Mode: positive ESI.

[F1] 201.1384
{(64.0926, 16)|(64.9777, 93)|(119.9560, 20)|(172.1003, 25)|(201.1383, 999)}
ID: Best ion formula, uncertain: C13H17N2+. A better scan would help confirm this. Elutes at 518 s.

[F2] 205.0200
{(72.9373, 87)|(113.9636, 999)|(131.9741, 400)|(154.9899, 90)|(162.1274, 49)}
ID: Reads as inorganic or metal-containing ion. Confidence 0.80. Elutes at 516 s.

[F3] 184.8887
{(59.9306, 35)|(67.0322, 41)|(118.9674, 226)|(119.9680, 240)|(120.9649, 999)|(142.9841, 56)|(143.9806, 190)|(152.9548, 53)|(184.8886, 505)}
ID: Reads as inorganic or metal-containing ion. Confidence 0.80. Elutes at 522 s.

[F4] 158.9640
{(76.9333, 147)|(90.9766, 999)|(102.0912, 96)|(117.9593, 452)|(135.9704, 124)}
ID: Reads as inorganic or metal-containing ion. Confidence 0.80. Elutes at 515 s.

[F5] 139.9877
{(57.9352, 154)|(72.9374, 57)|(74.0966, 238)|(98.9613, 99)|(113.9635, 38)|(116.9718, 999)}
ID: Reads as inorganic or metal-containing ion. A better scan would help confirm this. Confidence 0.78. Elutes at 509 s.

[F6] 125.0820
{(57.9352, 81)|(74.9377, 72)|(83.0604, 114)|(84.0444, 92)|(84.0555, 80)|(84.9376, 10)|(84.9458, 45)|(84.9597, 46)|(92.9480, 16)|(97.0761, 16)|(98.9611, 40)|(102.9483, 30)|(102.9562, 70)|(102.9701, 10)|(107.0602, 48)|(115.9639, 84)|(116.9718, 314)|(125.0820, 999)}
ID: Fragments with one fitting formula: 97.0761 C5H9N2+, 84.0555 C3H6N3+, 84.0444 C4H6NO+, 83.0604 C4H7N2+. No formula scored well. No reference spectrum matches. Elutes at 512 s.

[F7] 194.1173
{(58.0655, 213) [C3H8N+]|(71.9406, 34)|(72.9372, 25)|(107.0487, 25)|(111.9681, 150)|(112.9667, 101)|(129.9788, 75)|(130.9663, 193)|(130.9762, 32)|(135.0439, 704) [C8H7O2+ (loss of C3H9N)]|(136.0473, 22)|(148.9766, 307)|(194.1174, 999) [precursor]}
ID: Ion C11H16NO2+, likely [M]+ of C11H16NO2; structure open. Confidence 0.74. Elutes at 517 s.
Chance of each structure for C11H16NO2 [M]+: (4-carboxyphenyl)methyl-trimethylazanium, C[N+](C)(C)Cc1ccc(C(=O)O)cc1 53% | not listed 47%

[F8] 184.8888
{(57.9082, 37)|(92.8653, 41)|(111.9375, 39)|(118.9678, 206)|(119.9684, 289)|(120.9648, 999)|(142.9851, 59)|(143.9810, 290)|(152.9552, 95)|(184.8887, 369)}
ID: Reads as inorganic or metal-containing ion. Confidence 0.80. Elutes at 512 s.

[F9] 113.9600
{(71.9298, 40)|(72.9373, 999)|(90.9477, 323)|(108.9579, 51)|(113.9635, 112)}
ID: Reads as inorganic or metal-containing ion. Confidence 0.80. Elutes at 521 s.

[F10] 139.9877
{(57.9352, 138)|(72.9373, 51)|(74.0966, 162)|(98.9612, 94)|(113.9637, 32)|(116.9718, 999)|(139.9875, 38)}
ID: Reads as inorganic or metal-containing ion. A better scan would help confirm this. Confidence 0.78. Elutes at 519 s.

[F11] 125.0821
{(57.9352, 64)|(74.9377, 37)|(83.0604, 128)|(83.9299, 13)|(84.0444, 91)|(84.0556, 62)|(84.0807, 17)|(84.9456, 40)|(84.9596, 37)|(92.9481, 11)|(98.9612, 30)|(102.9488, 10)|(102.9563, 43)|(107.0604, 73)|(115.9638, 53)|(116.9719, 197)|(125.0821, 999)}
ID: Fragments with one fitting formula: 84.0807 C5H10N+, 84.0556 C3H6N3+, 84.0444 C4H6NO+, 83.0604 C4H7N2+. No formula scored well. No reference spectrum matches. Elutes at 522 s.

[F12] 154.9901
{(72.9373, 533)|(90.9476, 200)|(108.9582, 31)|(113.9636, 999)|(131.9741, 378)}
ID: Reads as inorganic or metal-containing ion. Confidence 0.80. Elutes at 514 s.

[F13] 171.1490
{(55.0548, 63) [C4H7+]|(69.0701, 48) [C5H9+]|(72.0447, 602) [C3H6NO+ (loss of C6H13N)]|(72.9373, 231)|(83.0858, 255) [C6H11+ (loss of C3H8N2O)]|(88.9318, 35)|(89.0709, 889) [C3H9N2O+ (loss of C6H10)]|(89.9399, 56)|(90.9478, 118)|(92.0495, 109) [C6H6N+ (loss of C3H13NO)]|(93.0573, 52)|(97.1008, 44) [C7H13+ (loss of C2H6N2O)]|(99.9477, 28)|(107.9504, 54)|(116.9716, 236)|(117.9583, 35)|(124.9532, 34)|(125.9609, 32)|(128.1435, 136) [C8H18N+ (loss of HNCO)]|(129.9585, 49)|(130.9663, 164)|(147.9447, 42)|(147.9687, 182)|(148.9770, 364)|(160.1904, 29)|(171.1490, 999) [precursor]}
ID: Tentatively 3-Cyclohexyl-1,1-dimethylurea, CN(C)C(=O)NC1CCCCC1 (C9H18N2O, [M+H]+). Confidence 0.58. Elutes at 520 s.
Chance of each structure for C9H18N2O [M+H]+: 3-Cyclohexyl-1,1-dimethylurea, CN(C)C(=O)NC1CCCCC1 58% | not listed 42%

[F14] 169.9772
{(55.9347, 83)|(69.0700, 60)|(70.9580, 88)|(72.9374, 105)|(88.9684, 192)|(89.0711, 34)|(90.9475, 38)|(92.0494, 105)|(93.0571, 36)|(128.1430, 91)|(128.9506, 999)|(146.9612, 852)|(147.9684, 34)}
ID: Reads as inorganic or metal-containing ion. Confidence 0.80. Elutes at 519 s.

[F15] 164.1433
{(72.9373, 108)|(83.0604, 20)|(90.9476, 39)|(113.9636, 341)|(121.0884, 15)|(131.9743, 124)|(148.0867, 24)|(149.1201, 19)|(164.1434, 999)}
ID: Reads as inorganic or metal-containing ion. Confidence 0.80. Elutes at 523 s.

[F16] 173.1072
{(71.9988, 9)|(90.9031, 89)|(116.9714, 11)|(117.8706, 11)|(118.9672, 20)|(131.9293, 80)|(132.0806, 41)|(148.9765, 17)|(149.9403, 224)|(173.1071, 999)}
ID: Reads as inorganic or metal-containing ion. Confidence 0.80. Elutes at 518 s.

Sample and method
Sample origin: Rattus
MS platform: Q Exactive
Preparation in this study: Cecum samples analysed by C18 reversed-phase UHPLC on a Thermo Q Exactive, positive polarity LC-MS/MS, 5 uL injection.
Material: cecum
Method: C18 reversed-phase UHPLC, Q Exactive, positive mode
Study: SEED - Rat Cecum
